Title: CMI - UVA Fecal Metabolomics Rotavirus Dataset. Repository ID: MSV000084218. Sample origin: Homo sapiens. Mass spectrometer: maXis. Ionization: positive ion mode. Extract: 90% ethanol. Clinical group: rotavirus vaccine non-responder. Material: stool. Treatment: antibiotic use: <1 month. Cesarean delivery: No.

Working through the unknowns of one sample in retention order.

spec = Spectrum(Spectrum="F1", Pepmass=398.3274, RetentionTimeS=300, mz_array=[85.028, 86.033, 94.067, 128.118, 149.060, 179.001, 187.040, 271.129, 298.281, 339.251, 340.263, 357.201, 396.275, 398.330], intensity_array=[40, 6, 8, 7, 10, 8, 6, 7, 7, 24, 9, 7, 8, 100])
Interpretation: Tentative composition C23H44NO4+.

spec = Spectrum(Spectrum="F2", Pepmass=332.1501, RetentionTimeS=302, mz_array=[105.034, 120.054, 149.060, 150.061, 163.076, 164.082], intensity_array=[19, 3, 100, 10, 4, 2], label=["C7H5O+ benzoyl", "", "C9H9O2+ (C9H13NO3 lost)", "", "C10H11O2+ (C8H11NO3 lost)", ""])
Interpretation: [M+NH4]+ of C18H18O5: Diethylene glycol dibenzoate, O=C(OCCOCCOC(=O)c1ccccc1)c1ccccc1. Likely class: Benzene and substituted derivatives. This scan alone may not settle the call. Confidence 0.91.
Ranked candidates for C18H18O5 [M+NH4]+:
Diethylene glycol dibenzoate, O=C(OCCOCCOC(=O)c1ccccc1)c1ccccc1: 0.91
something else: 0.09

spec = Spectrum(Spectrum="F3", Pepmass=329.1392, RetentionTimeS=303, mz_array=[77.037, 79.053, 91.055, 95.085, 105.034, 105.070, 119.050, 120.056, 149.061, 150.063, 163.077, 164.079, 177.026, 199.119], intensity_array=[4, 2, 6, 2, 17, 3, 49, 4, 100, 3, 61, 9, 2, 2], label=["", "", "C7H7+", "", "C7H5O+", "", "C8H7O+", "", "C9H9O2+ (C10H12O3 lost)", "", "C10H11O2+ (C9H10O3 lost)", "", "", ""])
Interpretation: [M+H]+ of C19H20O5; best candidate, uncertain: 2-(2-benzoyloxyethoxy)ethyl 4-methylbenzoate, Cc1ccc(C(=O)OCCOCCOC(=O)c2ccccc2)cc1. Likely class: Benzene and substituted derivatives. Confidence 0.60.
Ranked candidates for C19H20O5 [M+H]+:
2-(2-benzoyloxyethoxy)ethyl 4-methylbenzoate, Cc1ccc(C(=O)OCCOCCOC(=O)c2ccccc2)cc1: 0.60
something else: 0.40

spec = Spectrum(Spectrum="F4", Pepmass=255.2328, RetentionTimeS=306, mz_array=[83.086, 85.101, 95.085, 97.101, 107.085, 121.102, 135.118, 139.112, 149.133, 153.128, 163.149, 181.159, 219.213, 237.223], intensity_array=[75, 29, 39, 55, 33, 44, 69, 49, 44, 41, 38, 31, 100, 55], label=["C6H11+ (C10H20O2 lost)", "C6H13+ (C10H18O2 lost)", "C7H11+ (C9H20O2 lost)", "C7H13+ (C9H18O2 lost)", "C8H11+ (C8H20O2 lost)", "C9H13+ (C7H18O2 lost)", "", "C9H15O+ (C7H16O lost)", "", "C10H17O+ (C6H14O lost)", "", "C12H21O+ (C4H10O lost)", "", ""])
Interpretation: Ion formula C16H31O2+; adduct and structure open. Likely class: Fatty Acyls. Confidence 1.00.

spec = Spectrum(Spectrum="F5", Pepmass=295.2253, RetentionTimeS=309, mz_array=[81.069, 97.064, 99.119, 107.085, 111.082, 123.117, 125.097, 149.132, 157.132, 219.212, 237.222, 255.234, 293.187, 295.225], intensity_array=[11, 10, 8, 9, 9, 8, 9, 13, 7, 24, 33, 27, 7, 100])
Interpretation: Small ions: 125.097 C8H13O+, 123.117 C9H15+, 107.085 C8H11+. No formula scored well. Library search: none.

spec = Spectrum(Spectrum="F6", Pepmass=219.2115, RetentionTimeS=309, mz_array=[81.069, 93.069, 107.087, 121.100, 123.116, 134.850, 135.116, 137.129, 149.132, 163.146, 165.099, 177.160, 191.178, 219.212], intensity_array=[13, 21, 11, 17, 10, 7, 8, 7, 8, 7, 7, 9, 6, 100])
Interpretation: Tentative composition C16H27+.

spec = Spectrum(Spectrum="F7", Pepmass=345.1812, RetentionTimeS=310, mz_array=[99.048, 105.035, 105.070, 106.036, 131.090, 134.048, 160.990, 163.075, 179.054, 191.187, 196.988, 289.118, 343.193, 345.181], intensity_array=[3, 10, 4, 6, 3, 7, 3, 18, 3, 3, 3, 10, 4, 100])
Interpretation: Tentative composition C19H25N2O4+. This scan alone may not settle the call.

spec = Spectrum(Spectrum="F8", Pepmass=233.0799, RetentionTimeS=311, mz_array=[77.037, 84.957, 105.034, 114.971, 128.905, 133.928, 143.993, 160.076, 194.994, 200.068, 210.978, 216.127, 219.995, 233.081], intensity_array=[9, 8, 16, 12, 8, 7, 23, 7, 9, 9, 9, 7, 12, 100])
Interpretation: No formula scored well. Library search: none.

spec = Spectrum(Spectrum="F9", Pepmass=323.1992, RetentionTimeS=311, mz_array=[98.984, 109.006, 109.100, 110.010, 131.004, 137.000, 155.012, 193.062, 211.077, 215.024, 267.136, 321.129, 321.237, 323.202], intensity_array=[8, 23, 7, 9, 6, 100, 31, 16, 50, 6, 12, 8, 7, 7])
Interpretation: Mass differences fit C4H8 to 267.136. No formula scored well. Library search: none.

spec = Spectrum(Spectrum="F10", Pepmass=331.1530, RetentionTimeS=312, mz_array=[85.067, 95.033, 105.035, 140.060, 147.070, 149.060, 150.061, 211.139, 233.080, 245.099, 263.973, 288.196, 329.156, 331.152], intensity_array=[4, 4, 5, 4, 4, 100, 7, 4, 6, 4, 4, 5, 4, 87], label=["", "", "C7H5O+", "", "", "C9H9O2+ (C8H15NaO3 lost)", "", "", "", "", "", "", "", "C17H24NaO5+ (precursor)"])
Interpretation: Tentative composition C17H24NaO5+. Confidence 0.72.

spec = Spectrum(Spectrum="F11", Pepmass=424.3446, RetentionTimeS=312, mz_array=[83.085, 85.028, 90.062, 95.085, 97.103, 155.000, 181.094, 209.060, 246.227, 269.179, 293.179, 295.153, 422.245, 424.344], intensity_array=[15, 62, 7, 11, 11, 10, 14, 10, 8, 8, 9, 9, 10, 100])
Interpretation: Ion formula C25H46NO4+; adduct and structure open. This scan alone may not settle the call.

spec = Spectrum(Spectrum="F12", Pepmass=315.1234, RetentionTimeS=313, mz_array=[105.033, 107.874, 149.060, 150.065, 184.054, 186.140, 189.102, 231.223, 245.114, 279.235, 280.005, 313.179, 313.207, 313.238], intensity_array=[24, 3, 100, 15, 3, 4, 3, 3, 4, 3, 3, 4, 4, 9], label=["", "", "C9H9O2+ (C9H10O3 lost)", "", "", "", "", "", "", "", "", "", "", ""])
Interpretation: Tentative composition C18H19O5+. This scan alone may not settle the call. Confidence 0.89.
Ranked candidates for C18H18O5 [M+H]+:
Diethylene glycol dibenzoate, O=C(OCCOCCOC(=O)c1ccccc1)c1ccccc1: 0.14
something else: 0.86

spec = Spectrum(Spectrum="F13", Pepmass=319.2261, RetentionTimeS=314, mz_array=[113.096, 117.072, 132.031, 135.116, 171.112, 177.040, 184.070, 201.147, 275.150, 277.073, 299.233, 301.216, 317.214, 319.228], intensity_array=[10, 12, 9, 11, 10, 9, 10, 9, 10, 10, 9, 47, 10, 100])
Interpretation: Mass differences fit H2O to 301.216. Small ions: 113.096 C7H13O+. No formula scored well. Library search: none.

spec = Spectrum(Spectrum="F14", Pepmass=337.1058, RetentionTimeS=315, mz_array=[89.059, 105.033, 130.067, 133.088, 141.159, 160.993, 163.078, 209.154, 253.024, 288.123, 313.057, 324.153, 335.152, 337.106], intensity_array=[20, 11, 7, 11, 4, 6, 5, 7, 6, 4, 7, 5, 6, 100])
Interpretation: Ion formula C18H18NaO5+; adduct and structure open. Another ion of the same compound would help confirm this.

spec = Spectrum(Spectrum="F15", Pepmass=343.1549, RetentionTimeS=316, mz_array=[77.038, 105.034, 106.037, 163.076, 164.080], intensity_array=[3, 75, 5, 100, 10], label=["", "C7H5O+", "", "C10H11O2+ (C10H12O3 lost)", ""])
Interpretation: Likely Di(propylene glycol) dibenzoate, CC(COCC(C)OC(=O)c1ccccc1)OC(=O)c1ccccc1 or a close isomer (C20H22O5, [M+H]+). Likely class: Benzene and substituted derivatives. Confidence 0.84.
Ranked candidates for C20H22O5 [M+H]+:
Di(propylene glycol) dibenzoate, CC(COCC(C)OC(=O)c1ccccc1)OC(=O)c1ccccc1: 0.31
2-(2-benzoyloxypropoxy)propyl benzoate, CC(COC(=O)c1ccccc1)OCC(C)OC(=O)c1ccccc1: 0.11
3-(3-benzoyloxypropoxy)propyl benzoate, O=C(OCCCOCCCOC(=O)c1ccccc1)c1ccccc1: 0.10
2-(1-benzoyloxypropan-2-yloxy)propyl benzoate, CC(COC(=O)c1ccccc1)OC(C)COC(=O)c1ccccc1: 0.09
something else: 0.39

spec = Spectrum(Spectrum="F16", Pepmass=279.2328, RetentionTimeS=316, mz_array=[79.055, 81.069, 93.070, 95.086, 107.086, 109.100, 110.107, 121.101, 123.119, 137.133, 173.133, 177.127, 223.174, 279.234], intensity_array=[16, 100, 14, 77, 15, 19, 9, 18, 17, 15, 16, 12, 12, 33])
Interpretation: Ion formula C18H31O2+; adduct and structure open. This scan alone may not settle the call.

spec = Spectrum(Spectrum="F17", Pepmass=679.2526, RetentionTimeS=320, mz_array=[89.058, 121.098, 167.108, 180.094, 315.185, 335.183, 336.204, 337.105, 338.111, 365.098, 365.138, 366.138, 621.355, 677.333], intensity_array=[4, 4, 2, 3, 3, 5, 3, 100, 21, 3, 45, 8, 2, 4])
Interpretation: Ranked ion formulas (unconfirmed): C35H39N2O12+ (score 0.11, explains 71%). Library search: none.

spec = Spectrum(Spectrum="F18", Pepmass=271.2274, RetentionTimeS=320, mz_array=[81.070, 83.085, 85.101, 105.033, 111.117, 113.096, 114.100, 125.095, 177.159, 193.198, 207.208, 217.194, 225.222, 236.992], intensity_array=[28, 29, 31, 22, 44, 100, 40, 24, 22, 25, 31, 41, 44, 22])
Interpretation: Mass differences fit CH2O2 to 225.222, 3 H2O to 217.194. Small ions: 111.117 C8H15+, 83.085 C6H11+, 81.070 C6H9+. No formula scored well. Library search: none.

spec = Spectrum(Spectrum="F19", Pepmass=589.3024, RetentionTimeS=321, mz_array=[124.077, 177.114, 180.103, 181.106, 211.124, 212.131, 225.103, 271.146, 297.125, 299.139, 300.142, 301.155, 303.171, 464.221], intensity_array=[10, 8, 55, 10, 11, 9, 12, 15, 13, 100, 27, 18, 51, 10], label=["C7H10NO+", "", "C10H14NO2+", "", "C14H15N2+", "", "C14H13N2O+", "C16H19N2O2+", "C17H17N2O3+", "C17H19N2O3+", "", "C17H21N2O3+", "C17H23N2O3+", ""])
Interpretation: Tentatively C=CC1=C(C)C(Cc2[nH]c(Cc3[nH]c(C=C4NC(=O)C(C)=C4CC)c(C)c3CCC(=O)O)c(CCC(=O)O)c2C)NC1=O or a related isomer (C33H40N4O6, [M+H]+). Likely class: Tetrapyrroles and derivatives. Confidence 0.50.

spec = Spectrum(Spectrum="F20", Pepmass=400.3427, RetentionTimeS=322, mz_array=[85.028, 86.031, 144.105, 145.099, 151.115, 239.237, 341.270, 342.277, 400.345], intensity_array=[68, 1, 2, 2, 2, 2, 10, 2, 100], label=["C4H5O2+", "", "", "", "", "", "C20H37O4+ (C3H9N lost)", "", "C23H46NO4+ (precursor)"])
Interpretation: Ion formula C23H46NO4+; adduct and structure open. Likely class: Fatty Acyls. This scan alone may not settle the call. Confidence 0.98.

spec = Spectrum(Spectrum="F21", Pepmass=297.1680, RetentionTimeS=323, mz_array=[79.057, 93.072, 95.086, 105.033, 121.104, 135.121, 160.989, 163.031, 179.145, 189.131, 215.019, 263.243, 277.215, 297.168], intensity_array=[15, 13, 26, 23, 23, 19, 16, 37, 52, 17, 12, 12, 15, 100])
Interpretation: Tentative composition C14H26NaO5+. Another ion of the same compound would help confirm this. Much of the strong signal is not assigned to this ion.

spec = Spectrum(Spectrum="F22", Pepmass=360.1816, RetentionTimeS=328, mz_array=[77.038, 105.033, 106.036, 163.076, 164.079], intensity_array=[2, 55, 3, 100, 11], label=["", "C7H5O+", "", "C10H11O2+ (C10H15NO3 lost)", ""])
Interpretation: Likely Di(propylene glycol) dibenzoate, CC(COCC(C)OC(=O)c1ccccc1)OC(=O)c1ccccc1 or a close isomer (C20H22O5, [M+NH4]+). Likely class: Benzene and substituted derivatives. Confidence 0.83.
Ranked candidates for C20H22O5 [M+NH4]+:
Di(propylene glycol) dibenzoate, CC(COCC(C)OC(=O)c1ccccc1)OC(=O)c1ccccc1: 0.31
2-(2-benzoyloxypropoxy)propyl benzoate, CC(COC(=O)c1ccccc1)OCC(C)OC(=O)c1ccccc1: 0.14
2-(1-benzoyloxypropan-2-yloxy)propyl benzoate, CC(COC(=O)c1ccccc1)OC(C)COC(=O)c1ccccc1: 0.06
3-(3-benzoyloxypropoxy)propyl benzoate, O=C(OCCCOCCCOC(=O)c1ccccc1)c1ccccc1: 0.04
something else: 0.45

spec = Spectrum(Spectrum="F23", Pepmass=371.1147, RetentionTimeS=332, mz_array=[77.038, 91.056, 95.050, 105.033, 106.037, 163.077, 164.081, 293.042, 297.037, 341.031], intensity_array=[5, 4, 3, 100, 10, 66, 8, 3, 2, 8], label=["", "", "", "C7H5O+", "", "C10H11O2+", "", "", "", ""])
Interpretation: Tentative composition C20H19O7+. This scan alone may not settle the call. Confidence 0.77.

spec = Spectrum(Spectrum="F24", Pepmass=426.3581, RetentionTimeS=333, mz_array=[85.028, 85.102, 86.031, 89.060, 105.033, 139.017, 144.105, 163.079, 167.112, 197.013, 367.284, 424.270, 424.768, 426.360], intensity_array=[45, 3, 2, 3, 2, 2, 3, 2, 2, 2, 8, 2, 2, 100], label=["C4H5O2+", "C6H13+", "", "", "C7H5O+", "", "", "", "", "", "", "", "", "C25H48NO4+ (precursor)"])
Interpretation: Ion formula C25H48NO4+; adduct and structure open. This scan alone may not settle the call. Confidence 0.95.

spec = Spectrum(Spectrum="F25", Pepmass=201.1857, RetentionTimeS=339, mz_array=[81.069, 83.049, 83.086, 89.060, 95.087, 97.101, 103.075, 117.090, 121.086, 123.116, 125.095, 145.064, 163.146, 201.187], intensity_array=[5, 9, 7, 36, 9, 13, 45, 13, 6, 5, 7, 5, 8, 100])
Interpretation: Ranked ion formulas (unconfirmed): C12H25O2+ (score 0.83, explains 40%). If right, neutral C12H24O2, [M+H]+. Assuming C12H25O2+: peaks explained: 103.075 C5H11O2+, 97.101 C7H13+, 83.086 C6H11+, 83.049 C5H7O+. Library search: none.

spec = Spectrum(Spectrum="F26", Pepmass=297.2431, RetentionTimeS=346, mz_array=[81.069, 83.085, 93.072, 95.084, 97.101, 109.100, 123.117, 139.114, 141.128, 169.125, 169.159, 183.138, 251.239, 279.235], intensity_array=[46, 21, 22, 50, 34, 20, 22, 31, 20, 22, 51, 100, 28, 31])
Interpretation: Ion formula C18H33O3+; adduct and structure open.

spec = Spectrum(Spectrum="F27", Pepmass=512.4157, RetentionTimeS=348, mz_array=[85.100, 89.059, 99.116, 124.080, 133.086, 169.196, 177.113, 221.137, 257.249, 301.273, 327.205, 495.390, 509.957, 512.416], intensity_array=[57, 100, 21, 12, 95, 18, 60, 16, 15, 14, 34, 68, 12, 14], label=["C6H13+", "C4H9O2+", "C7H15+", "", "C6H13O3+", "C12H25+", "C8H17O4+", "", "", "", "", "C26H55O8+ (NH3 lost)", "", "C26H58NO8+ (precursor)"])
Interpretation: Ion C26H58NO8+, likely [M+NH4]+ of C26H54O8; structure open. This scan alone may not settle the call. Confidence 0.75.
Ranked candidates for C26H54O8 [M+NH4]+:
Dodecylheptaglycol, CCCCCCCCCCCCOCCOCCOCCOCCOCCOCCOCCO: 0.34
something else: 0.66

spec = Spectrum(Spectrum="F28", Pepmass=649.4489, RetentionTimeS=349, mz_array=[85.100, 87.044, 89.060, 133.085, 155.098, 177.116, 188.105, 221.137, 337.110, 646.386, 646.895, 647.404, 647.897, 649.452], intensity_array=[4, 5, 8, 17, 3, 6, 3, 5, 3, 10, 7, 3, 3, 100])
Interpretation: Tentative composition C32H66NaO11+. Another ion of the same compound would help confirm this.

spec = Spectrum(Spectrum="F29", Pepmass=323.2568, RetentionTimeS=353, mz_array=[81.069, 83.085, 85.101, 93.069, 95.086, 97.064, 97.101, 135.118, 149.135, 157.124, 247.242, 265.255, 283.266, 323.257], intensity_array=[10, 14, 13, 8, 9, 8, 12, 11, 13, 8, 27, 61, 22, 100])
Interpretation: Tentative composition C18H36NaO3+.
